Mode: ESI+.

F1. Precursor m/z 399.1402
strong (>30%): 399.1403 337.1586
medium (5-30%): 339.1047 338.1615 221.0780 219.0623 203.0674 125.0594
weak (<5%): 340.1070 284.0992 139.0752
Ion formula probably C20H24NaO7+. RT 255 s.

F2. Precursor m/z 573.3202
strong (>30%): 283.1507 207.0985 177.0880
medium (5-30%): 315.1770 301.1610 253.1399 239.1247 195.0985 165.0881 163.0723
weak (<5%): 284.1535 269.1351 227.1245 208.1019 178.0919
Ion formula probably C36H45O6+. This ion alone may not settle the call. Much of the strong signal is not assigned to this ion. RT 253 s.

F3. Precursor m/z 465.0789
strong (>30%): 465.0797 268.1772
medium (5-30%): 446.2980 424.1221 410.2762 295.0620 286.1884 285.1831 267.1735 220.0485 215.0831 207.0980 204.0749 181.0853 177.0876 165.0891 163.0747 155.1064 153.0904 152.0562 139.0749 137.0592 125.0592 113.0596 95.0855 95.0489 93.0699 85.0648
By mass alone: 155.1064 C9H15O2+, 125.0592 C7H9O2+, 113.0596 C6H9O2+, 95.0855 C7H11+, 95.0489 C6H7O+, 93.0699 C7H9+, 85.0648 C5H9O+. RT 256 s.

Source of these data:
Species: Alternaria
Acquired on: Q Exactive
Preparation in this study: 3 weeks solid Cheerios culture, ethyl acetate extraction, resuspended in 9:1 methanol-water with sulfadimethoxine; Vanquish C18 (Kinetex) reverse phase, Q Exactive Plus, positive ESI.
Time: 3 weeks
Extract: ethyl acetate
Material: fungal culture extract
Method: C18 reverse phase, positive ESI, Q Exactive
Study: Chemical and Genetic Fungal Diversity
Repository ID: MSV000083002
